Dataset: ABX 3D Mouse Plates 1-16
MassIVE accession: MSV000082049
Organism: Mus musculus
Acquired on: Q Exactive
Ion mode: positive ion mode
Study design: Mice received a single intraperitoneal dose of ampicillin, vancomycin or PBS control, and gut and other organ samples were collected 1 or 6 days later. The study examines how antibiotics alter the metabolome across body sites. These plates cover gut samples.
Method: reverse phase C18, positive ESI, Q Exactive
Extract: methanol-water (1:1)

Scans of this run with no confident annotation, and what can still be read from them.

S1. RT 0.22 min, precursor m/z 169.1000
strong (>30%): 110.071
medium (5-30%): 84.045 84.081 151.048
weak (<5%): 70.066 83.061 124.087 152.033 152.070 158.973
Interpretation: Not annotated.

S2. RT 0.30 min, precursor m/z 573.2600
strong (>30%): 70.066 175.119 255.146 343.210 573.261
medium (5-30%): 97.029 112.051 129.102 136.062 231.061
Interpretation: Low-mass fragments fit 136.062 C5H6N5+, 129.102 C6H13N2O+, 112.051 C4H6N3O+, 97.029 C5H5O2+, 70.066 C4H8N+. Possible markers: 136.062 (protonated adenine), 70.066 (proline immonium).

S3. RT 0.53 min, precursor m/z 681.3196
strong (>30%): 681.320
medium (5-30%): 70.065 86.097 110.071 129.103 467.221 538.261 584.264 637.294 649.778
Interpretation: Ion C27H46N8NaO11+, likely [M+Na]+ of C27H46N8O11; structure open. Another ion of the same compound would help confirm this.
Peak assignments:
- 70.065 = C4H8N+
- 86.097 = C5H12N+
- 110.071 = C5H8N3+
- 129.103 = C6H13N2O+
- 584.264 = C22H39N7NaO10+
- 681.320 = precursor

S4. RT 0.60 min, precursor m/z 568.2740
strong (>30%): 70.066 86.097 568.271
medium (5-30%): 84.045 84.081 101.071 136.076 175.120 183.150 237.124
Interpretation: Best ion formula, uncertain: C24H38N7O9+. Another ion of the same compound would help confirm this.
Peak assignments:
- 70.066 = C4H8N+
- 84.045 = C4H6NO+
- 84.081 = C5H10N+
- 86.097 = C5H12N+
- 101.071 = C4H9N2O+
- 136.076 = C8H10NO+
- 175.120 = C6H15N4O2+
- 183.150 = C10H19N2O+
- 237.124 = C12H17N2O3+
- 568.271 = precursor

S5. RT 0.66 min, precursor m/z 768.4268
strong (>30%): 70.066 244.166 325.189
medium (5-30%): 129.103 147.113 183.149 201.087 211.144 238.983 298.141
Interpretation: Tentatively CC(C)CC(NC(=O)C1CCCN1C(=O)C(C)NC(=O)C(N)CCC(=O)O)C(=O)NC(CC(N)=O)C(=O)N1CCCC1C(=O)NC(CCCCN)C(=O)O or a related isomer (C34H57N9O11, [M+H]+). Class: Polypeptides.
Peak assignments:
- 70.066 = C4H8N+
- 129.103 = C6H13N2O+
- 147.113 = C6H15N2O2+
- 183.149 = C10H19N2O+
- 201.087 = C8H13N2O4+
- 211.144 = C11H19N2O2+
- 244.166 = C11H22N3O3+
Chance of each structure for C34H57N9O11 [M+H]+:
- CC(C)CC(NC(=O)C1CCCN1C(=O)C(C)NC(=O)C(N)CCC(=O)O)C(=O)NC(CC(N)=O)C(=O)N1CCCC1C(=O)NC(CCCCN)C(=O)O (20%)
- other (80%)

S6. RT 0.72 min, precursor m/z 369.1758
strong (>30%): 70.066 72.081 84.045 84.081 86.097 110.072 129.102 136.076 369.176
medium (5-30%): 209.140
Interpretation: Ion C14H26N4NaO6+, likely [M+Na]+ of C14H26N4O6; structure open. Another ion of the same compound would help confirm this.
Peak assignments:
- 70.066 = C4H8N+
- 72.081 = C4H10N+
- 84.045 = C4H6NO+
- 84.081 = C5H10N+
- 86.097 = C5H12N+
- 110.072 = C5H8N3+
- 129.102 = C6H13N2O+
- 136.076 = C8H10NO+
- 209.140 = C10H17N4O+
- 369.176 = precursor

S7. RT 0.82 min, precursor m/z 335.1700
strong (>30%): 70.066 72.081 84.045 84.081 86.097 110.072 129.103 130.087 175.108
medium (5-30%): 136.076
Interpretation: Low-mass fragments fit 136.076 C8H10NO+, 130.087 C6H12NO2+, 129.103 C6H13N2O+, 110.072 C5H8N3+, 86.097 C5H12N+, 84.081 C5H10N+, 84.045 C4H6NO+, 72.081 C4H10N+, 70.066 C4H8N+. Possible markers: 136.076 (tyrosine immonium), 110.072 (histidine immonium), 86.097 (leucine or isoleucine immonium).

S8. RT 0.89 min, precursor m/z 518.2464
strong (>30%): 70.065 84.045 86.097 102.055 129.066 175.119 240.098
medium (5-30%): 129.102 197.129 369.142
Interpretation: Best ion formula, uncertain: C21H36N5O10+.
Peak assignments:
- 70.065 = C4H8N+
- 84.045 = C4H6NO+
- 86.097 = C5H12N+
- 102.055 = C4H8NO2+
- 129.066 = C5H9N2O2+
- 129.102 = C6H13N2O+
- 175.119 = C6H15N4O2+
- 197.129 = C10H17N2O2+
- 240.098 = C10H14N3O4+
- 369.142 = C15H21N4O7+
